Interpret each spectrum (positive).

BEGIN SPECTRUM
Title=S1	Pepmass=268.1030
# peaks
{57.035, 7} [C3H5O+]
{89.024, 7} [C3H5O3+ loss of C6H13NO5]
{97.029, 100} [C5H5O2+ loss of C4H13NO6]
{99.045, 7} [C5H7O2+ loss of C4H11NO6]
{117.055, 65} [C5H9O3+ loss of C4H9NO5]
{123.081, 8} [C8H11O+ loss of CH7NO7]
{136.062, 10}
{141.055, 10} [C7H9O3+ loss of C2H9NO5]
{144.947, 8}
{146.946, 6}
{169.086, 7}
{205.090, 15}
{233.066, 43} [C9H13O7+ loss of H2O + NH3]
{234.069, 5}
END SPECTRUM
Ion formula probably C9H18NO8+. Another ion of the same compound would help confirm this. Estimated probability 0.60. tR 1.8 min.

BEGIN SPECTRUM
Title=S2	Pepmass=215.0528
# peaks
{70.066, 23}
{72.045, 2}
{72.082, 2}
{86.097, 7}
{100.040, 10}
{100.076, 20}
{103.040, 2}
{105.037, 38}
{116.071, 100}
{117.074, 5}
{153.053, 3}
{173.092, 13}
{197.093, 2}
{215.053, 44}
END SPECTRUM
Not annotated. tR 1.8 min.

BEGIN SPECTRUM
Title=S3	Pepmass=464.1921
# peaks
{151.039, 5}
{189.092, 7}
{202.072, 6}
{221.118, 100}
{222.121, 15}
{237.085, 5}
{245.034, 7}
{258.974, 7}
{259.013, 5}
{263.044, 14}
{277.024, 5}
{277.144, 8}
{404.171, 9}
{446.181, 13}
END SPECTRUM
No annotation. tR 1.8 min.

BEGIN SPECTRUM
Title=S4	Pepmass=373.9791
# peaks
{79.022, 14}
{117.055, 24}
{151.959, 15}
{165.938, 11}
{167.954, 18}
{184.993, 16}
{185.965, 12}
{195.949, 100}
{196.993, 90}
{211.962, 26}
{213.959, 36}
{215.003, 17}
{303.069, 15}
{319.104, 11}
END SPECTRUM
Likely inorganic or metal-containing ion. Estimated probability 0.80. tR 1.8 min.

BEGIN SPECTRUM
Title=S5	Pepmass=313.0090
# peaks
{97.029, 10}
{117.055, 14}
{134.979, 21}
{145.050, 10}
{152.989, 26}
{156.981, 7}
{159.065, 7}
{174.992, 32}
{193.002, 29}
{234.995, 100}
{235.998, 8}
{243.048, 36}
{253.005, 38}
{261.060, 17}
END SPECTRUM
Low-mass fragments fit 97.029 C5H5O2+. tR 1.8 min.

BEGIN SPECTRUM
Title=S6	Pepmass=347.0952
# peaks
{117.055, 9} [C5H9O3+]
{150.952, 2}
{167.954, 3}
{185.042, 5} [C6H10NaO5+ loss of C6H10O5]
{185.964, 3}
{187.960, 2}
{211.962, 3}
{231.048, 32} [C7H12NaO7+ loss of C5H8O3]
{232.052, 3}
{257.064, 2} [C9H14NaO7+ loss of C3H6O3]
{273.059, 2} [C9H14NaO8+ loss of C3H6O2]
{345.078, 2}
{345.117, 5}
{347.095, 100} [precursor]
END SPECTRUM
Ion C12H20NaO10+, likely [M+Na]+ of C12H20O10; structure open. Estimated probability 0.87. tR 1.8 min.

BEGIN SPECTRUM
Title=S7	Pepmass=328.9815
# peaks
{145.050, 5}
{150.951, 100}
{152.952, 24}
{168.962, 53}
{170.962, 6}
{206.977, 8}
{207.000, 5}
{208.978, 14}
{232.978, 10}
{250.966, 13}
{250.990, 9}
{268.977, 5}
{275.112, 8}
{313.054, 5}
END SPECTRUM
Likely inorganic or metal-containing ion. Estimated probability 0.80. tR 1.8 min.

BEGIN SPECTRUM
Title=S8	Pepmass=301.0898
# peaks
{62.020, 7}
{111.006, 9} [C3H4NaO3+ loss of C8H14O5]
{117.055, 13} [C5H9O3+ loss of C6H9NaO5]
{150.951, 9}
{169.011, 6} [C5H6NaO5+ loss of C6H12O3]
{185.042, 7} [C6H10NaO5+ loss of C5H8O3]
{209.093, 11}
{223.944, 14}
{231.047, 47} [C7H12NaO7+ loss of C4H6O]
{239.052, 14} [C9H12NaO6+ loss of C2H6O2]
{265.092, 6} [C10H17O8+ loss of CHNa]
{285.058, 17}
{299.111, 7}
{301.090, 100} [precursor]
END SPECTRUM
Ion formula probably C11H18NaO8+. Another ion of the same compound would help confirm this. Estimated probability 0.71. tR 1.8 min.

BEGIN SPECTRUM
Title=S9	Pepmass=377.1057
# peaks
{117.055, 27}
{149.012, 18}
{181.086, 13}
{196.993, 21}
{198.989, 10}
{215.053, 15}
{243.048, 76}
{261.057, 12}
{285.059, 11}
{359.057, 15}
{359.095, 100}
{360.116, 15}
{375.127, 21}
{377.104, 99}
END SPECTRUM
Low-mass fragments fit 117.055 C5H9O3+. tR 1.8 min.

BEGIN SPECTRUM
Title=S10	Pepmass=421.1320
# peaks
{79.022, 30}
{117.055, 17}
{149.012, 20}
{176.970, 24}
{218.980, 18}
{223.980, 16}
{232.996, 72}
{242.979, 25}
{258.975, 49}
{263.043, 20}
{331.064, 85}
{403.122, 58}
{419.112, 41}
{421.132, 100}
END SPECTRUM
Likely metal adduct ion. Estimated probability 0.54. tR 1.8 min.

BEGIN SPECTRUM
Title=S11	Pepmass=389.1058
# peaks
{79.022, 17}
{117.055, 49} [C5H9O3+]
{145.050, 9} [C6H9O4+]
{149.024, 41} [C8H5O3+]
{157.011, 29} [C4H6NaO5+]
{191.955, 20} [C4O9+•]
{209.965, 100} [C4H2O10+•]
{210.968, 9}
{227.975, 18}
{234.995, 35}
{239.017, 12} [C8H8NaO7+ loss of C6H14O4]
{253.006, 13}
{373.070, 9}
{389.102, 40}
END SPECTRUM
Ion formula probably C14H22NaO11+. Another ion of the same compound would help confirm this. Estimated probability 0.72. tR 1.8 min.

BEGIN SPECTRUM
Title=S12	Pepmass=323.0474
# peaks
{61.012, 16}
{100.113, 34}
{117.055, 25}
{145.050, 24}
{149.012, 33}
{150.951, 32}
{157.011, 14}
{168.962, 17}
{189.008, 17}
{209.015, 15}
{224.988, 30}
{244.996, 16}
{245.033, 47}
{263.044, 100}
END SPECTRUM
Low-mass fragments fit 117.055 C5H9O3+, 100.113 C6H14N+. tR 1.8 min.

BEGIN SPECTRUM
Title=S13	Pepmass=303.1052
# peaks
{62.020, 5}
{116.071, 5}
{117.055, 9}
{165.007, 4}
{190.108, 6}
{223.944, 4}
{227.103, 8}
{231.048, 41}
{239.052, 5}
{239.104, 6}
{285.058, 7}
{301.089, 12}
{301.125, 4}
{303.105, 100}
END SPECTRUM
Ion formula probably C11H20NaO8+. This scan alone may not settle the call. tR 1.8 min.

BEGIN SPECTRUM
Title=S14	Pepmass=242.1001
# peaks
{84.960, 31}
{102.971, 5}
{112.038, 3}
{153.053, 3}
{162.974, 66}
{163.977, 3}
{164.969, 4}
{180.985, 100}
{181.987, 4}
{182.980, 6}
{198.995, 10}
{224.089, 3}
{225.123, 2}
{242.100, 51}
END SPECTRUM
The ion is C9H17NNaO5+. Another ion of the same compound would help confirm this. Some main peaks are unassigned, so the spectrum may be mixed. tR 1.8 min.

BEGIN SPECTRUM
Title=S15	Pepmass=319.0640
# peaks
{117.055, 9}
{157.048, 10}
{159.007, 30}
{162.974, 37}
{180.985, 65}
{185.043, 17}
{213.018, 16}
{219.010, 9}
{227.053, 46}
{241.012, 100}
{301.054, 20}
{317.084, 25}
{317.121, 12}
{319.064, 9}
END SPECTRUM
Losses from the precursor: H2O to 301.054. Low-mass fragments fit 117.055 C5H9O3+. tR 1.8 min.

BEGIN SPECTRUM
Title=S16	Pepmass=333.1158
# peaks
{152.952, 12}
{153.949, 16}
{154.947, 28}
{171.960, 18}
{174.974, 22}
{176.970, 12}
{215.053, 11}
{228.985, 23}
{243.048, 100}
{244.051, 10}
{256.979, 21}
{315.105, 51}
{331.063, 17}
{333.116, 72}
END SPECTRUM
Ion formula probably C12H22NaO9+. tR 1.9 min.

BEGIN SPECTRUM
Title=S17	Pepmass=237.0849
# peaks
{61.012, 8}
{85.066, 12} [C5H9O+ loss of C4H5N2NaO3]
{101.060, 10} [C5H9O2+ loss of C4H5N2NaO2]
{103.040, 9} [C4H7O3+ loss of C5H7N2NaO]
{105.038, 26}
{111.045, 12} [C6H7O2+ loss of C3H7N2NaO2]
{120.081, 31} [C8H10N+ loss of CH4NNaO4]
{129.055, 100} [C6H9O3+ loss of C3H5N2NaO]
{140.032, 36} [C4H7NNaO3+ loss of C5H7NO]
{159.077, 23} [C6H11N2O3+ loss of C3H3NaO]
{176.970, 20}
{178.966, 21}
{203.092, 88}
{237.085, 72} [precursor]
END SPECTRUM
Ion C9H14N2NaO4+, likely [M+Na]+ of C9H14N2O4; structure open. Another ion of the same compound would help confirm this. Estimated probability 0.81. tR 1.9 min.

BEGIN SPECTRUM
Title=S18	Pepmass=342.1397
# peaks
{57.035, 9} [C3H5O+]
{89.024, 7} [C3H5O3+]
{117.055, 100} [C5H9O3+]
{118.059, 6}
{127.039, 6} [C6H7O3+]
{145.050, 19} [C6H9O4+ loss of C6H15NO6]
{150.951, 9}
{162.941, 6}
{173.045, 8} [C7H9O5+ loss of C5H15NO5]
{191.055, 9} [C7H11O6+ loss of C5H13NO4]
{218.999, 6}
{289.092, 37} [C12H17O8+ loss of 2 H2O + NH3]
{290.096, 7}
{307.102, 31} [C12H19O9+ loss of H2O + NH3]
END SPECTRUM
Ion C12H24NO10+, likely [M+NH4]+ of C12H20O10; structure open. Estimated probability 0.81. tR 1.9 min.

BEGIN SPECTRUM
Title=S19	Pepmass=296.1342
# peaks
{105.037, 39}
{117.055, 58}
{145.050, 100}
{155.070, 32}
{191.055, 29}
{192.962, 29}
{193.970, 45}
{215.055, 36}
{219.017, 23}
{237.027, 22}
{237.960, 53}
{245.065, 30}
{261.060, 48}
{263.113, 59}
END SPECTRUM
Ion C11H22NO8+, likely [M+NH4]+ of C11H18O8; structure open. tR 1.9 min.

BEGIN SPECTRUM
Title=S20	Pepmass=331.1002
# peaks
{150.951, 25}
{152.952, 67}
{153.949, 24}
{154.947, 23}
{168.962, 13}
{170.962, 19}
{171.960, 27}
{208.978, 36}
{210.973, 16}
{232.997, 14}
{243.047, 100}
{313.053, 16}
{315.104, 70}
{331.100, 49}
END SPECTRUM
Reads as iron adduct ion (FeC12H25N3O2S+). Estimated probability 0.72. tR 1.9 min.

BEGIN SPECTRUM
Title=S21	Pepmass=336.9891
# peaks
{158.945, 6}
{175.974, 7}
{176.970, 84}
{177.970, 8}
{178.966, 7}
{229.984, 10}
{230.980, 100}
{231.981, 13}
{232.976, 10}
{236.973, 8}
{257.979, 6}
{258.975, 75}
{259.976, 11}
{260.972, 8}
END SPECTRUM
Likely inorganic or metal-containing ion. Estimated probability 0.80. tR 1.9 min.

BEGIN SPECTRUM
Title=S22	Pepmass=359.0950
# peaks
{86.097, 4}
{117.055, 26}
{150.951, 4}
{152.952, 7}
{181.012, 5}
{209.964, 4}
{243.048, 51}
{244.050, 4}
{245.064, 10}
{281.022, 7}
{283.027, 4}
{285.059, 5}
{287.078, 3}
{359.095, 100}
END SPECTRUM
Low-mass fragments fit 117.055 C5H9O3+, 86.097 C5H12N+. tR 1.9 min.

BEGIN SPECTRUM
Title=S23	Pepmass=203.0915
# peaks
{57.035, 12} [C3H5O+ loss of C6H10O4]
{81.034, 15} [C5H5O+ loss of C4H10O4]
{83.050, 22} [C5H7O+ loss of C4H8O4]
{84.960, 7}
{101.024, 7} [C4H5O3+ loss of C5H10O2]
{101.060, 10} [C5H9O2+ loss of C4H6O3]
{103.040, 7} [C4H7O3+ loss of C5H8O2]
{111.045, 45} [C6H7O2+ loss of C3H8O3]
{129.055, 100} [C6H9O3+ loss of C3H6O2]
{141.055, 7} [C7H9O3+ loss of C2H6O2]
{144.066, 7}
{180.985, 8}
{186.076, 7}
{203.092, 35} [precursor]
END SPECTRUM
Ion formula probably C9H15O5+. Another ion of the same compound would help confirm this. Estimated probability 0.58. tR 1.9 min.

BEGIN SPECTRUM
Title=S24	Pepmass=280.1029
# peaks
{61.012, 29}
{101.024, 18} [C4H5O3+ loss of C6H13NO5]
{117.055, 45} [C5H9O3+ loss of C5H9NO5]
{120.081, 72} [C8H10N+ loss of C2H8O8]
{132.066, 74} [C5H10NO3+ loss of C5H8O5]
{136.076, 22} [C8H10NO+ loss of C2H8O7]
{145.050, 40} [C6H9O4+ loss of C4H9NO4]
{158.977, 18}
{162.974, 32}
{180.985, 61}
{199.060, 18} [C9H11O5+ loss of CH7NO3]
{218.980, 100}
{219.981, 16}
{245.065, 56} [C10H13O7+ loss of H2O + NH3]
END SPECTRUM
Ion formula probably C10H18NO8+. Estimated probability 0.55. tR 1.9 min.

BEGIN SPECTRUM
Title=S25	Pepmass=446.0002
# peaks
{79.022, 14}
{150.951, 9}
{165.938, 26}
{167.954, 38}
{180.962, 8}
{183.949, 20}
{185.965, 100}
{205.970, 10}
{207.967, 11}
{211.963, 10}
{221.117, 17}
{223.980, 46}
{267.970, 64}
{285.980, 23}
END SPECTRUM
Likely inorganic or metal-containing ion. Estimated probability 0.80. tR 1.9 min.

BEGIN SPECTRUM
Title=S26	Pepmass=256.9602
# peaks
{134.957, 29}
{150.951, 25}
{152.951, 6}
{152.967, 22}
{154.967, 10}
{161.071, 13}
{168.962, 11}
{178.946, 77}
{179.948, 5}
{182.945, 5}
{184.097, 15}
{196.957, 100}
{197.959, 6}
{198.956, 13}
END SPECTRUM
Likely inorganic or metal-containing ion. Estimated probability 0.80. tR 1.9 min.

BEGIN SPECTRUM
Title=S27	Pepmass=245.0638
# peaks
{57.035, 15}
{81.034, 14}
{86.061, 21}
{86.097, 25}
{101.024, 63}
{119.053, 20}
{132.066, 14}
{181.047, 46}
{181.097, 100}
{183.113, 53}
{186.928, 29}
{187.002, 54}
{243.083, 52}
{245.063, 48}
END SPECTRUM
Losses from the precursor: CH2O2 + H2O to 181.047. Low-mass fragments fit 101.024 C4H5O3+, 86.061 C4H8NO+, 81.034 C5H5O+. tR 1.9 min.

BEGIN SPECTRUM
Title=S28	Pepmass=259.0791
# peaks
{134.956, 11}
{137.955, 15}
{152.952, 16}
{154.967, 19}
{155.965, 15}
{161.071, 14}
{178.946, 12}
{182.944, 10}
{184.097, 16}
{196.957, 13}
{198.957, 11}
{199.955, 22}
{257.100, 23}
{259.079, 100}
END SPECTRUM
Not annotated. tR 1.9 min.

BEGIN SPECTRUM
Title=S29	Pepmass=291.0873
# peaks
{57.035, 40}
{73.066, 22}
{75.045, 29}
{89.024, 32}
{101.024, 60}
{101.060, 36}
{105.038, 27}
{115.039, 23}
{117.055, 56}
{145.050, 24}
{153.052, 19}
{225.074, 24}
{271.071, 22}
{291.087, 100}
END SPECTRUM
Low-mass fragments fit 117.055 C5H9O3+, 115.039 C5H7O3+, 101.060 C5H9O2+, 101.024 C4H5O3+, 89.024 C3H5O3+, 75.045 C3H7O2+. tR 1.9 min.

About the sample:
Organism or sample type: Fusarium fujikuroi
Instrument: Q Exactive
Medium: low-nitrogen ICI medium (6 mM NH4NO3)
Material: culture extract
Treatment: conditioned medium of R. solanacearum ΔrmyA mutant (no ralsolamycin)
Title: Fusarium
